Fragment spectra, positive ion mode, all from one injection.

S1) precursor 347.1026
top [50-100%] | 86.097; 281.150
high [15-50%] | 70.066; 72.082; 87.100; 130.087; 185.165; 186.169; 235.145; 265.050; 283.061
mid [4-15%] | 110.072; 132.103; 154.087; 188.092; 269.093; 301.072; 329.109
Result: Fragments with one fitting formula: 154.087 C8H12NO2+, 132.103 C6H14NO2+, 130.087 C6H12NO2+, 110.072 C5H8N3+, 86.097 C5H12N+, 72.082 C4H10N+, 70.066 C4H8N+. Commonly read as 86.097 (leucine or isoleucine immonium), 70.066 (proline immonium), though other structures fit. No confident formula. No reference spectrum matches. Retention 5.8 min.

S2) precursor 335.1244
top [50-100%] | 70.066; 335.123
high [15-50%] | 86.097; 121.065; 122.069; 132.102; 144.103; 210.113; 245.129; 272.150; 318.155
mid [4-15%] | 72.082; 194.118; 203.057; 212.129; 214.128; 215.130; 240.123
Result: Fragments with one fitting formula: 144.103 C7H14NO2+, 132.102 C6H14NO2+, 121.065 C8H9O+, 86.097 C5H12N+, 72.082 C4H10N+, 70.066 C4H8N+. Commonly read as 86.097 (leucine or isoleucine immonium), 70.066 (proline immonium), though other structures fit. No confident formula. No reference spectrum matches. Retention 5.8 min.

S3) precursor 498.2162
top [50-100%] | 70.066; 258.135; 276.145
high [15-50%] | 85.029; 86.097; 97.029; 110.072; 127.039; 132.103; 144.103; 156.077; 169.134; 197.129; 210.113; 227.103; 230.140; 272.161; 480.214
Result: Fragments with one fitting formula: 169.134 C9H17N2O+, 156.077 C6H10N3O2+, 144.103 C7H14NO2+, 132.103 C6H14NO2+, 110.072 C5H8N3+, 97.029 C5H5O2+, 86.097 C5H12N+, 85.029 C4H5O2+, 70.066 C4H8N+. Commonly read as 110.072 (histidine immonium), 86.097 (leucine or isoleucine immonium), 70.066 (proline immonium), though other structures fit. No confident formula. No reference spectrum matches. Retention 5.8 min.

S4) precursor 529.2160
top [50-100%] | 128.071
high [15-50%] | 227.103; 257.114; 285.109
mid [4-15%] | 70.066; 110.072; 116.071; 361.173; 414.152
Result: Fragments with one fitting formula: 128.071 C6H10NO2+, 116.071 C5H10NO2+, 70.066 C4H8N+. No confident formula. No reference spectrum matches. Retention 5.8 min.

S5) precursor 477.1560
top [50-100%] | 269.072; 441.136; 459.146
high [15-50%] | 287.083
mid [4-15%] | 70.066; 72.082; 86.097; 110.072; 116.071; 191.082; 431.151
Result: Losses from the precursor: 2 H2O to 441.136. Fragments with one fitting formula: 110.072 C5H8N3+, 86.097 C5H12N+, 72.082 C4H10N+, 70.066 C4H8N+. Tentative formulas, best first: C28H21N4O4+ (92% of fragment height). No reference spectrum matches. Retention 5.8 min.

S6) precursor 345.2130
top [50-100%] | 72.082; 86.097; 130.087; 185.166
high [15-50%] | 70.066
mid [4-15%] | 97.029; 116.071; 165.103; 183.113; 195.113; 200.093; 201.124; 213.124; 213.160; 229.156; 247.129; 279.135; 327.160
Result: Likely formula C15H28N4O5 ([M+H]+, ion C15H29N4O5+). Confidence 0.79. Retention 5.8 min.
Annotated peaks: 70.066: C4H8N+; 72.082: C4H10N+; 86.097: C5H12N+; 97.029: C5H5O2+; 116.071: C5H10NO2+; 130.087: C6H12NO2+; 165.103: C9H13N2O+ loss of C6H16N2O4; 183.113: C9H15N2O2+ loss of C6H14N2O3; 185.166: C10H21N2O+ loss of C5H8N2O4; 195.113: C10H15N2O2+ loss of C5H14N2O3; 200.093: C9H14NO4+ loss of C6H15N3O; 201.124: C9H17N2O3+ loss of C6H12N2O2; 213.124: C10H17N2O3+ loss of C5H12N2O2; 213.160: C11H21N2O2+ loss of C4H8N2O3; 229.156: C11H21N2O3+ loss of C4H8N2O2; 247.129: C10H19N2O5+ loss of C5H10N2
Structure candidates for C15H28N4O5 [M+H]+, most likely first: Leu-Val-Asn, CC(C)CC(N)C(=O)NC(C(=O)NC(CC(N)=O)C(=O)O)C(C)C: 0.13; Val-Ile-Asn, CCC(C)C(NC(=O)C(N)C(C)C)C(=O)NC(CC(N)=O)C(=O)O: 0.08; Val-Leu-Asn, CC(C)CC(NC(=O)C(N)C(C)C)C(=O)NC(CC(N)=O)C(=O)O: 0.05; none of these: 0.74

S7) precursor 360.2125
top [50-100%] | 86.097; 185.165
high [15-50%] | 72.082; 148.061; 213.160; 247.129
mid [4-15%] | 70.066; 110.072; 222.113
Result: [M+H]+ of C16H29N3O6; a weak lead is Ile-Val-Glu, CCC(C)C(N)C(=O)NC(C(=O)NC(CCC(=O)O)C(=O)O)C(C)C or something close to it. Likely class: Polypeptides. Confidence 0.51. Retention 5.8 min.
Annotated peaks: 70.066: C4H8N+; 72.082: C4H10N+; 86.097: C5H12N+; 110.072: C5H8N3+; 148.061: C5H10NO4+; 185.165: C10H21N2O+ loss of C6H9NO5; 213.160: C11H21N2O2+ loss of C5H9NO4; 247.129: C10H19N2O5+ loss of C6H11NO
Structure candidates for C16H29N3O6 [M+H]+, most likely first: Leu-Val-Glu, CC(C)CC(N)C(=O)NC(C(=O)NC(CCC(=O)O)C(=O)O)C(C)C: 0.18; Ile-Val-Glu, CCC(C)C(N)C(=O)NC(C(=O)NC(CCC(=O)O)C(=O)O)C(C)C: 0.09; Val-Leu-Glu, CC(C)CC(NC(=O)C(N)C(C)C)C(=O)NC(CCC(=O)O)C(=O)O: 0.04; none of these: 0.69

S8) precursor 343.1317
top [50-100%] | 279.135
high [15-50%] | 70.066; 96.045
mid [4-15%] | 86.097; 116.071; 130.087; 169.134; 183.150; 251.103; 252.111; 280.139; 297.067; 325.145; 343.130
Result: Fragments with one fitting formula: 169.134 C9H17N2O+, 116.071 C5H10NO2+, 96.045 C5H6NO+, 86.097 C5H12N+, 70.066 C4H8N+. Commonly read as 70.066 (proline immonium), though other structures fit. Tentative formulas, best first: C15H23N2O5S+ (87% of fragment height). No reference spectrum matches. Retention 5.8 min.

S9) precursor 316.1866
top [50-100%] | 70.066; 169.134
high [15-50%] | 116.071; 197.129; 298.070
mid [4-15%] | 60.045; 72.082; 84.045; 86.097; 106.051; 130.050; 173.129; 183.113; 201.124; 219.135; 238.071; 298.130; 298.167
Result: [M+H]+ of C14H25N3O5; a weak lead is Pro-Val-Thr, CC(C)C(NC(=O)C1CCCN1)C(=O)NC(C(=O)O)C(C)O or something close to it. Confidence 0.69. Retention 5.8 min.
Annotated peaks: 60.045: C2H6NO+; 70.066: C4H8N+; 72.082: C4H10N+; 84.045: C4H6NO+; 86.097: C5H12N+; 106.051: C3H8NO3+; 116.071: C5H10NO2+; 130.050: C5H8NO3+ loss of C9H18N2O2; 169.134: C9H17N2O+ loss of C5H9NO4; 173.129: C8H17N2O2+ loss of C6H9NO3; 183.113: C9H15N2O2+ loss of C5H11NO3; 197.129: C10H17N2O2+ loss of C4H9NO3; 201.124: C9H17N2O3+ loss of C5H9NO2; 219.135: C9H19N2O4+ loss of C5H7NO
Structure candidates for C14H25N3O5 [M+H]+, most likely first: Pro-Val-Thr, CC(C)C(NC(=O)C1CCCN1)C(=O)NC(C(=O)O)C(C)O: 0.69; none of these: 0.31

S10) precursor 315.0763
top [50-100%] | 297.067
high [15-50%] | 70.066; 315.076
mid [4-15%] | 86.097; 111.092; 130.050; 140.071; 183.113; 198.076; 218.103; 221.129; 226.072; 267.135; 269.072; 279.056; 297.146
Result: Losses from the precursor: H2O to 297.067, 2 H2O to 279.056. Fragments with one fitting formula: 140.071 C7H10NO2+, 86.097 C5H12N+, 70.066 C4H8N+. Commonly read as 70.066 (proline immonium), though other structures fit. No confident formula. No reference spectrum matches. Retention 5.8 min.

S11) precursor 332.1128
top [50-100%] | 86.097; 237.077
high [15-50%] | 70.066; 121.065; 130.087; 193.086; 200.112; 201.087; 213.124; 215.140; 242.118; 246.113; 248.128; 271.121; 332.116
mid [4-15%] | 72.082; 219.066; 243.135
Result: Losses from the precursor: C3H2O3 to 246.113. Tentative formulas, best first: C17H18NO6+ (74% of fragment height). If right, neutral C17H17NO6, [M+H]+. If C17H18NO6+: assigned ions: 248.128 C14H18NO3+, 246.113 C14H16NO3+, 242.118 C15H16NO2+, 237.077 C12H13O5+, 219.066 C12H11O4+, 193.086 C11H13O3+, 130.087 C6H12NO2+, 121.065 C8H9O+, 86.097 C5H12N+, 72.082 C4H10N+, 70.066 C4H8N+. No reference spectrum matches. Retention 5.8 min.

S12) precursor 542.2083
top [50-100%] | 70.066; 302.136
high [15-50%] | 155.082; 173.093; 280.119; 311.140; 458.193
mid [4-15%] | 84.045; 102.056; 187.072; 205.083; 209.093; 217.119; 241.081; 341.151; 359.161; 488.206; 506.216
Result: Fragments with one fitting formula: 173.093 C7H13N2O3+, 155.082 C7H11N2O2+, 102.056 C4H8NO2+, 84.045 C4H6NO+, 70.066 C4H8N+. Commonly read as 70.066 (proline immonium), though other structures fit. No confident formula. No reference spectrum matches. Retention 5.8 min.

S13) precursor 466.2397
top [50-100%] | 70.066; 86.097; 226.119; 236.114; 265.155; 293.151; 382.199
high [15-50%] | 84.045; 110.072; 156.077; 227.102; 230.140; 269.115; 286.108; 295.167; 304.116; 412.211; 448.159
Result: Fragments with one fitting formula: 156.077 C6H10N3O2+, 110.072 C5H8N3+, 86.097 C5H12N+, 84.045 C4H6NO+, 70.066 C4H8N+. Commonly read as 110.072 (histidine immonium), 86.097 (leucine or isoleucine immonium), 84.045 (glutamate or glutamine fragment), though other structures fit. No confident formula. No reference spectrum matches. Retention 5.8 min.

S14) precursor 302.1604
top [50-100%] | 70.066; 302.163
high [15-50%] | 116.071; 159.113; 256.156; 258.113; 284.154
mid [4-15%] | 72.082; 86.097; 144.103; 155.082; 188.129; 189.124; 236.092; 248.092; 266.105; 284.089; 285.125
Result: Losses from the precursor: CH2O2 to 256.156. Tentative formulas, best first: C14H24NO6+ (50% of fragment height). If right, neutral C14H23NO6, [M+H]+. If C14H24NO6+: assigned ions: 256.156 C13H22NO4+, 236.092 C12H14NO4+, 188.129 C9H18NO3+, 144.103 C7H14NO2+, 116.071 C5H10NO2+, 86.097 C5H12N+, 72.082 C4H10N+, 70.066 C4H8N+. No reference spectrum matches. Retention 5.8 min.

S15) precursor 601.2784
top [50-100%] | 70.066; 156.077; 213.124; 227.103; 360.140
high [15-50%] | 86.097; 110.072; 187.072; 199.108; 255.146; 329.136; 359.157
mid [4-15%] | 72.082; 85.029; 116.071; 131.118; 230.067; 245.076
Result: Fragments with one fitting formula: 156.077 C6H10N3O2+, 131.118 C6H15N2O+, 116.071 C5H10NO2+, 110.072 C5H8N3+, 86.097 C5H12N+, 85.029 C4H5O2+, 72.082 C4H10N+, 70.066 C4H8N+. Commonly read as 110.072 (histidine immonium), 86.097 (leucine or isoleucine immonium), 70.066 (proline immonium), though other structures fit. No confident formula. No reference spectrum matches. Retention 5.8 min.

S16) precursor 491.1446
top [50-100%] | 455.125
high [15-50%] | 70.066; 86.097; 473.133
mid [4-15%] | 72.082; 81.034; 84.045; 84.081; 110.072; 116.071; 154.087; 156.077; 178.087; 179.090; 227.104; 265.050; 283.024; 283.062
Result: Losses from the precursor: 2 H2O to 455.125. Fragments with one fitting formula: 156.077 C6H10N3O2+, 154.087 C8H12NO2+, 116.071 C5H10NO2+, 110.072 C5H8N3+, 86.097 C5H12N+, 84.081 C5H10N+, 84.045 C4H6NO+, 81.034 C5H5O+, 72.082 C4H10N+, 70.066 C4H8N+. Commonly read as 86.097 (leucine or isoleucine immonium), 70.066 (proline immonium), though other structures fit. No confident formula. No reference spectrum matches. Retention 5.8 min.

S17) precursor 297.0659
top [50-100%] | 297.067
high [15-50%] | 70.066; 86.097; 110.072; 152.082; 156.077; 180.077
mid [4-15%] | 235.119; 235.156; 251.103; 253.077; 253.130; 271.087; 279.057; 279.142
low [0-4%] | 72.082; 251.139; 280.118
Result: Losses from the precursor: H2O to 279.057, CO2 to 253.077. Fragments with one fitting formula: 156.077 C6H10N3O2+, 152.082 C7H10N3O+, 110.072 C5H8N3+, 86.097 C5H12N+, 72.082 C4H10N+, 70.066 C4H8N+. Commonly read as 110.072 (histidine immonium), 86.097 (leucine or isoleucine immonium), 70.066 (proline immonium), though other structures fit. Tentative formulas, best first: C11H13N4O4S+ (66% of fragment height). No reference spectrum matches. Retention 5.8 min.

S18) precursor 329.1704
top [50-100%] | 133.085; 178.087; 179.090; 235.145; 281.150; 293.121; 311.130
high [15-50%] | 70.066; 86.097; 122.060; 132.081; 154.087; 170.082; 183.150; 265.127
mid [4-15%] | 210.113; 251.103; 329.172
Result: Best ion formula, uncertain: C15H25N2O6+. Confidence 0.54. Retention 5.8 min.
Annotated peaks: 70.066: C4H8N+; 86.097: C5H12N+; 122.060: C7H8NO+; 132.081: C9H10N+ loss of C6H15NO6; 154.087: C8H12NO2+ loss of C7H13NO4; 170.082: C8H12NO3+ loss of C7H13NO3; 178.087: C10H12NO2+ loss of C5H13NO4; 183.150: C10H19N2O+ loss of C5H6O5; 210.113: C11H16NO3+ loss of C4H9NO3; 235.145: C13H19N2O2+ loss of C2H6O4; 251.103: C12H15N2O4+ loss of C3H10O2; 281.150: C14H21N2O4+ loss of CH4O2; 329.172: C15H25N2O6+ (precursor)

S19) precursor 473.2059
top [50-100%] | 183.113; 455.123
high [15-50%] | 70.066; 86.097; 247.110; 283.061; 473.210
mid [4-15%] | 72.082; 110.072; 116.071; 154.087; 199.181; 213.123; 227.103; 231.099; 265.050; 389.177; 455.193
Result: Fragments with one fitting formula: 154.087 C8H12NO2+, 116.071 C5H10NO2+, 110.072 C5H8N3+, 86.097 C5H12N+, 72.082 C4H10N+, 70.066 C4H8N+. Commonly read as 86.097 (leucine or isoleucine immonium), 70.066 (proline immonium), though other structures fit. No confident formula. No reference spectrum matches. Retention 5.8 min.

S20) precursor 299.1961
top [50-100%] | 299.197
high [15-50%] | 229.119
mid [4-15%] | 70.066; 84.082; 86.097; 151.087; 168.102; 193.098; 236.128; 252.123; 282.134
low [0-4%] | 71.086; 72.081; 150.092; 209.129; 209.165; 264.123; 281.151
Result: Fragments with one fitting formula: 151.087 C8H11N2O+, 150.092 C9H12NO+, 86.097 C5H12N+, 84.082 C5H10N+, 72.081 C4H10N+, 71.086 C5H11+, 70.066 C4H8N+. Commonly read as 86.097 (leucine or isoleucine immonium), 84.082 (lysine or pipecolate immonium), 70.066 (proline immonium), though other structures fit. No confident formula. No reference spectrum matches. Retention 5.8 min.

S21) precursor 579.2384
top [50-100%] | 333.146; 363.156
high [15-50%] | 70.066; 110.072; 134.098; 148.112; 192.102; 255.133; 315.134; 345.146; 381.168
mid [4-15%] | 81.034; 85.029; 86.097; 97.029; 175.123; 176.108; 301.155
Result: Losses from the precursor: C12H20O10 to 255.133. Fragments with one fitting formula: 148.112 C10H14N+, 134.098 C9H12N+, 110.072 C5H8N3+, 97.029 C5H5O2+, 86.097 C5H12N+, 85.029 C4H5O2+, 81.034 C5H5O+, 70.066 C4H8N+. Commonly read as 110.072 (histidine immonium), 70.066 (proline immonium), though other structures fit. No confident formula. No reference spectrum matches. Retention 5.9 min.

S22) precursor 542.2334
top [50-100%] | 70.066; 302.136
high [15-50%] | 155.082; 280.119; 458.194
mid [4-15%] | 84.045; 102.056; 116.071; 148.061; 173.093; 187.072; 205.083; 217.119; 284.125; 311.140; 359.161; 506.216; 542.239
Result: Fragments with one fitting formula: 173.093 C7H13N2O3+, 155.082 C7H11N2O2+, 148.061 C5H10NO4+, 116.071 C5H10NO2+, 102.056 C4H8NO2+, 84.045 C4H6NO+, 70.066 C4H8N+. Commonly read as 70.066 (proline immonium), though other structures fit. Tentative formulas, best first: C24H36N3O11+ (92% of fragment height). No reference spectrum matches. Retention 5.9 min.

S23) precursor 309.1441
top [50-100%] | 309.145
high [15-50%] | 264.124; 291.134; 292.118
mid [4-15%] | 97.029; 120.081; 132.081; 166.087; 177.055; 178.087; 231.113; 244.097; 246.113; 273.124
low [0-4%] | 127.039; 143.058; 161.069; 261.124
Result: Best ion formula, uncertain: C15H21N2O5+. Confidence 0.89. Retention 5.9 min.
Annotated peaks: 97.029: C5H5O2+; 120.081: C8H10N+ loss of C7H11NO5; 127.039: C6H7O3+ loss of C9H14N2O2; 132.081: C9H10N+ loss of C6H11NO5; 166.087: C9H12NO2+ loss of C6H9NO3; 177.055: C10H9O3+ loss of C5H12N2O2; 178.087: C10H12NO2+ loss of C5H9NO3; 231.113: C13H15N2O2+ loss of C2H6O3; 244.097: C14H14NO3+ loss of CH7NO2; 246.113: C14H16NO3+ loss of CH5NO2; 261.124: C14H17N2O3+ loss of CH4O2; 264.124: C14H18NO4+ loss of CH3NO; 273.124: C15H17N2O3+ loss of 2 H2O; 291.134: C15H19N2O4+ loss of H2O; 309.145: C15H21N2O5+ (precursor)

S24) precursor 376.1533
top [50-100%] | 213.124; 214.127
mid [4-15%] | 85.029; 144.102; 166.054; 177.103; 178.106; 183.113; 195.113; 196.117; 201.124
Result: Tentative formulas, best first: C15H26N3O6S+ (87% of fragment height). If right, neutral C15H25N3O6S, [M+H]+. If C15H26N3O6S+: main product ions: 214.127 C11H20NOS+, 213.124 C10H17N2O3+, 201.124 C9H17N2O3+, 196.117 C11H18NS+, 195.113 C10H15N2O2+, 183.113 C9H15N2O2+, 177.103 C10H13N2O+, 166.054 C5H12NO3S+, 144.102 C7H14NO2+, 85.029 C4H5O2+. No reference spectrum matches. Retention 5.9 min.

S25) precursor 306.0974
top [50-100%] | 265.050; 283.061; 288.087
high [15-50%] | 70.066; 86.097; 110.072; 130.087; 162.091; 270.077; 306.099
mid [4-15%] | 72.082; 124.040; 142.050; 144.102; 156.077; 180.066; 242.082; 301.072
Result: Likely formula C15H15NO6 ([M+H]+, ion C15H16NO6+). Retention 5.9 min.

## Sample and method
Source given for the study: cereal vinegar sediment (food)
Mass spectrometer: Q Exactive HF-X
Study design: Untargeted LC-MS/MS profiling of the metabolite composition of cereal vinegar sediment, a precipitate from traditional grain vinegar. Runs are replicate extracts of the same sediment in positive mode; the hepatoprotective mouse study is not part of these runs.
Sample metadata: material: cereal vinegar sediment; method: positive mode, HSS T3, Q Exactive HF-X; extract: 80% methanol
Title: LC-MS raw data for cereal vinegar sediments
